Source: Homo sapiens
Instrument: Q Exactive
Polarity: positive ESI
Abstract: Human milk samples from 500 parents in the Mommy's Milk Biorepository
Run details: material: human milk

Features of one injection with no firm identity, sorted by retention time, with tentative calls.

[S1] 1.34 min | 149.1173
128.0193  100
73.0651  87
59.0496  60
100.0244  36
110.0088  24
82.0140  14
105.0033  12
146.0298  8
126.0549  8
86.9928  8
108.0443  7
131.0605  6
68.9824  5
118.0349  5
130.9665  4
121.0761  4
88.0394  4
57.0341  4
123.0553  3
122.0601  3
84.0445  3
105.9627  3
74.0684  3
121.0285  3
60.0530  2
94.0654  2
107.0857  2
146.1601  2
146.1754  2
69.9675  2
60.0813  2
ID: Ion C7H17O3+, likely [M+H]+ of C7H16O3; structure open.

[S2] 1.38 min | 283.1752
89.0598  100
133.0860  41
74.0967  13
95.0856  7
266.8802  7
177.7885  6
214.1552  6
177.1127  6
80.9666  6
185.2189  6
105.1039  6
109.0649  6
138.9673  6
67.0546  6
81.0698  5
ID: Likely Hexaethylene glycol, OCCOCCOCCOCCOCCOCCO (C12H26O7, [M+H]+). Class: Organooxygen compounds. (p = 0.90).
Structure candidates for C12H26O7 [M+H]+, most likely first: Hexaethylene glycol, OCCOCCOCCOCCOCCOCCO: 90%; not listed: 10%

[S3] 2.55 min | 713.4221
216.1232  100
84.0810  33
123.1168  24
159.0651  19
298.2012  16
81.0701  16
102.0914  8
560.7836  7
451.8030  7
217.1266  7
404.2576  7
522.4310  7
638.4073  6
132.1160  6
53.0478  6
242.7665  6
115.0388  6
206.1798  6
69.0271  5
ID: Tentative composition C36H61N2O12+. (p = 0.67)

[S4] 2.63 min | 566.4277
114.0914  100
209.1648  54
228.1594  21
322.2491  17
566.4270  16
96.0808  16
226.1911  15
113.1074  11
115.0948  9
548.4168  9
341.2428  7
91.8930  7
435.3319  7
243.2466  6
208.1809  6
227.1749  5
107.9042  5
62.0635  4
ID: Tentatively O=C1CCCCCNC(=O)CCCCCNC(=O)CCCCCNC(=O)CCCCCNC(=O)CCCCCN1 (C30H55N5O5, [M+H]+). (p = 0.56).
Structure candidates for C30H55N5O5 [M+H]+, most likely first: O=C1CCCCCNC(=O)CCCCCNC(=O)CCCCCNC(=O)CCCCCNC(=O)CCCCCN1: 56%; not listed: 44%

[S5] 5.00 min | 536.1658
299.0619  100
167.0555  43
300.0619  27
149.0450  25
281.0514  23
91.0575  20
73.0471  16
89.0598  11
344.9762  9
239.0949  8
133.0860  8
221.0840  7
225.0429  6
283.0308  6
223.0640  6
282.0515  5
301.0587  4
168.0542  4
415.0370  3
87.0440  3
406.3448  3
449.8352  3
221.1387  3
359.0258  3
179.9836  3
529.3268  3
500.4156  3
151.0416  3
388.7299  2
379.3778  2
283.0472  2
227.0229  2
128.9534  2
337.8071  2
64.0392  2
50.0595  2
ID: Small ions: 149.0450 C5H9O5+, 133.0860 C6H13O3+, 89.0598 C4H9O2+.

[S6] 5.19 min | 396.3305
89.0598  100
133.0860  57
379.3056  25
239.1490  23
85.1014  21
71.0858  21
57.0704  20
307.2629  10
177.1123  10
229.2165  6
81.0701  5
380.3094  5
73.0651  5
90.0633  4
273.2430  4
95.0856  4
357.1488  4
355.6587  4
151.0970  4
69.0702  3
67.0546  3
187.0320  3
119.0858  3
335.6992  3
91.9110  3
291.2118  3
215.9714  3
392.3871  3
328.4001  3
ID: Tentatively 2-[2-[2-[2-(2-decoxyethoxy)ethoxy]ethoxy]ethoxy]ethanol, CCCCCCCCCCOCCOCCOCCOCCOCCO or a related isomer (C20H42O6, [M+NH4]+). Class: Organooxygen compounds. (p = 0.51).
Structure candidates for C20H42O6 [M+NH4]+, most likely first: 2-[2-[2-[2-(2-decoxyethoxy)ethoxy]ethoxy]ethoxy]ethanol, CCCCCCCCCCOCCOCCOCCOCCOCCO: 51%; CCCCC(C)CCCCOCCOCCOCCOCCOCCO: 6%; CCCCCCC(C)CCOCCOCCOCCOCCOCCO: 5%; CC(C)CCCCCCCOCCOCCOCCOCCOCCO: 4%; CCCCCC(C)CCCOCCOCCOCCOCCOCCO: 4%; not listed: 30%

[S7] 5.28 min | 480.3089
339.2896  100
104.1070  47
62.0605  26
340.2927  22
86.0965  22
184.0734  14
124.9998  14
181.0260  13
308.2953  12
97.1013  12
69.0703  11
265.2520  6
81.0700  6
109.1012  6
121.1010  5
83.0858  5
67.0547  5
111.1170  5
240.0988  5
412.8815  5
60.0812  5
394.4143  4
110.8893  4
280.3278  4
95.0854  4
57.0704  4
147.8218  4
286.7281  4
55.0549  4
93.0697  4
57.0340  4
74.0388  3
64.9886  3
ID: Ion formula C23H47NO7P+; adduct and structure open. Class: Glycerophospholipids. This scan alone may not settle the call. (p = 0.97)

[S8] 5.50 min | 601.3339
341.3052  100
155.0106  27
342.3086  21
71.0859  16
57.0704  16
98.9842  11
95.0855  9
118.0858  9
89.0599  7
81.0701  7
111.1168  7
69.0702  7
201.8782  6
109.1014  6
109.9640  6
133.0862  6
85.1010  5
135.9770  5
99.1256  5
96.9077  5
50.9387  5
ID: Likely the lipid LPI 18:0 (C27H53O12P, [M+H]+). (p = 0.71)

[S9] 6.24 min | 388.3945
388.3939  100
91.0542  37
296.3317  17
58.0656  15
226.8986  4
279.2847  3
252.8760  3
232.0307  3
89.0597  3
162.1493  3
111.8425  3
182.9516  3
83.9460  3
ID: Tentative formulas, best first: C27H50N+ (score 0.76, explains 47%). Small ions: 91.0542 C7H7+, 58.0656 C3H8N+. Possible markers: 91.0542 (benzyl or tropylium).

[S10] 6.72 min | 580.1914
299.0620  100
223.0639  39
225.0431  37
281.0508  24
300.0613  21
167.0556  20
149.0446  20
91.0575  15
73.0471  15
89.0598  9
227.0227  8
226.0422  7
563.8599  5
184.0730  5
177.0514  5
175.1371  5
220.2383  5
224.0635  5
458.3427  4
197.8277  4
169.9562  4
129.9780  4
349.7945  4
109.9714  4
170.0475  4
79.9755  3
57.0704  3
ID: Small ions: 149.0446 C5H9O5+, 89.0598 C4H9O2+.

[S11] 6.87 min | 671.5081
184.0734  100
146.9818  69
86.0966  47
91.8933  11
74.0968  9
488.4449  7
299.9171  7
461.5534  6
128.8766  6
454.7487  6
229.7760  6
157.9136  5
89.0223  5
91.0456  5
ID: Tentative composition C35H73N2NaO6P+. This ion alone may not settle the call. (p = 0.69)

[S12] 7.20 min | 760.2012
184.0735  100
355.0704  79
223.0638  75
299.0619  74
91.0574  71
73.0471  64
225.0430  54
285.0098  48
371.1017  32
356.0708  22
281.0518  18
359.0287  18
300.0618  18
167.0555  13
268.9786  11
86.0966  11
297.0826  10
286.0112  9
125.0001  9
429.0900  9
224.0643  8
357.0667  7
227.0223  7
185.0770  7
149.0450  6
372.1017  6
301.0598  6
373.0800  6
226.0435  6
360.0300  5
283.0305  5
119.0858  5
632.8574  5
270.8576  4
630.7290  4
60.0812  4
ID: Small ions: 149.0450 C5H9O5+, 86.0966 C5H12N+.

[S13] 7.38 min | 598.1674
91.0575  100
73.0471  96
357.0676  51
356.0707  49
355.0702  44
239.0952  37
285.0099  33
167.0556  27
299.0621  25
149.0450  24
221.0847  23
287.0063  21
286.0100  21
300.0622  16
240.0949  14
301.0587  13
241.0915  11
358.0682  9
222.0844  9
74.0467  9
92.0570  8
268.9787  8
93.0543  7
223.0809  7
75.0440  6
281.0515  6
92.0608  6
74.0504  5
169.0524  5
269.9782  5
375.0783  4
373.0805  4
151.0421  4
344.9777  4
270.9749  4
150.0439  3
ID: Reads as siloxane background ion. (p = 0.95)
